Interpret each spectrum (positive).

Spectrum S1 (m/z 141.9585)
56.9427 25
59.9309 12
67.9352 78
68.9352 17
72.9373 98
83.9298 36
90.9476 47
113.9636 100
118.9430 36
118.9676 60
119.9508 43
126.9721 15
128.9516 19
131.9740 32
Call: Likely inorganic or metal-containing ion. (p = 0.80). RT = 3 s

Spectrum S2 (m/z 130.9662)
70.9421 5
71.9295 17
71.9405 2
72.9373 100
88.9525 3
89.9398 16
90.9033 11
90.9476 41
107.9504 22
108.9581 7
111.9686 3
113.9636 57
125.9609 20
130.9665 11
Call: Likely inorganic or metal-containing ion. (p = 0.80). RT = 3 s

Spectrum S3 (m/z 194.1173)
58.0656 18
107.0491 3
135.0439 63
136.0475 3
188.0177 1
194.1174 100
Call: [M]+ of C11H16NO2; best candidate, uncertain: (4-carboxyphenyl)methyl-trimethylazanium, C[N+](C)(C)Cc1ccc(C(=O)O)cc1. (p = 0.58). RT = 3 s.
Structure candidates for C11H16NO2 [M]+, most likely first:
(4-carboxyphenyl)methyl-trimethylazanium, C[N+](C)(C)Cc1ccc(C(=O)O)cc1: 58%
(3-carboxyphenyl)methyl-trimethylazanium, C[N+](C)(C)Cc1cccc(C(=O)O)c1: 6%
not listed: 36%
Peaks:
58.0656 C3H8N+ loss of C8H8O2
107.0491 C7H7O+ loss of C4H9NO
135.0439 C8H7O2+ loss of C3H9N
194.1174 C11H16NO2+ (precursor)

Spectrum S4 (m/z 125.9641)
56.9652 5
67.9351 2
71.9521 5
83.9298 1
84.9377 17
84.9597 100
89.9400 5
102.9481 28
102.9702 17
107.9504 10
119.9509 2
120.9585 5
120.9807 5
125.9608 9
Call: Likely inorganic or metal-containing ion. (p = 0.80). RT = 4 s

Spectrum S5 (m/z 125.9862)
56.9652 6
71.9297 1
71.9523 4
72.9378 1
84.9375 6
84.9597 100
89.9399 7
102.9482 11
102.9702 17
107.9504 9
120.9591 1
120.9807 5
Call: Likely inorganic or metal-containing ion. (p = 0.80). RT = 5 s

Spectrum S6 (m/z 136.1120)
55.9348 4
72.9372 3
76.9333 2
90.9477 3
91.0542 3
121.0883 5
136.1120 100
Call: Ion formula probably C9H14N+. RT = 5 s

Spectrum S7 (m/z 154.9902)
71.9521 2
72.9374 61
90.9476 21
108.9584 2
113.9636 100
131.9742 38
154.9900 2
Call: Likely inorganic or metal-containing ion. (p = 0.80). RT = 9 s

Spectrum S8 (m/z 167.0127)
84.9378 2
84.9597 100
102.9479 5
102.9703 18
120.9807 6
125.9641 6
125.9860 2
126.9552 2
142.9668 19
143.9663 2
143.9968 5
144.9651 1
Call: Likely inorganic or metal-containing ion. (p = 0.80). RT = 11 s

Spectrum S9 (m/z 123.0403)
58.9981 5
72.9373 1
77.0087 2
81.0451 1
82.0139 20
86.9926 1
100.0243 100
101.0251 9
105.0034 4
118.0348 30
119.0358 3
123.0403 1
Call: Probably not a sample metabolite as such: magnesium adduct ion, MgC4H7N2O+. (p = 0.89). RT = 13 s

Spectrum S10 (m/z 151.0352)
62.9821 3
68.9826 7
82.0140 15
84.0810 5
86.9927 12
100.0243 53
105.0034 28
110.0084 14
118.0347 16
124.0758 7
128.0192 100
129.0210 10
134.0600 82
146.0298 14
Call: Probably not a sample metabolite as such: magnesium adduct ion, MgC5H7N2O2+. (p = 0.65). RT = 14 s

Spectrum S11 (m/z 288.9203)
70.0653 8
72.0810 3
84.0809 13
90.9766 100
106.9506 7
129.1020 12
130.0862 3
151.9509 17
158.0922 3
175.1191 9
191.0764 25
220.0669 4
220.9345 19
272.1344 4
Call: Likely inorganic or metal-containing ion. (p = 0.80). RT = 14 s

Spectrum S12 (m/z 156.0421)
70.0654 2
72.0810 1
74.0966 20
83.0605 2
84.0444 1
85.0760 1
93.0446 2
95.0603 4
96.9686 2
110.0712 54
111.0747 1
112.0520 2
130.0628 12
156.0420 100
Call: Likely inorganic or metal-containing ion. A better scan would help confirm this. (p = 0.78). RT = 15 s

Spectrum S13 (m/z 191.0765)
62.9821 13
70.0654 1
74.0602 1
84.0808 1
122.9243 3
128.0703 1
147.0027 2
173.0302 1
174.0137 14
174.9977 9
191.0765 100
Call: No confident formula. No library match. RT = 15 s

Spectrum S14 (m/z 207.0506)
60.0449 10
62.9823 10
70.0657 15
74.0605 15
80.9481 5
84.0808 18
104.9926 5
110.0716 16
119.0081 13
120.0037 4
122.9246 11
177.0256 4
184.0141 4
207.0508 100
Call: Fragments with one fitting formula: 60.0449 C2H6NO+. No confident formula. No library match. RT = 15 s

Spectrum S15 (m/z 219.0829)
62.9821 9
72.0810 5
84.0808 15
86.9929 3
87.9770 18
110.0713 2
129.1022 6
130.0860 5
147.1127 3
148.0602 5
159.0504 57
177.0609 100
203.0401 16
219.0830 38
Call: No confident formula. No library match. RT = 16 s

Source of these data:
Species: Rattus norvegicus
Instrument: Q Exactive
Study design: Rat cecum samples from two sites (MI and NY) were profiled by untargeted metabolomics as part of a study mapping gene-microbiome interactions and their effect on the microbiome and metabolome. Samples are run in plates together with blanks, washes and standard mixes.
Material: cecum
Setting: site NY
Extract: 50% MeOH
Method: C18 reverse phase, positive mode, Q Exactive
Title: CMI - SEED - Cecum Metabolomics
Tags: rat, cecum, SEED, CMI
Accession: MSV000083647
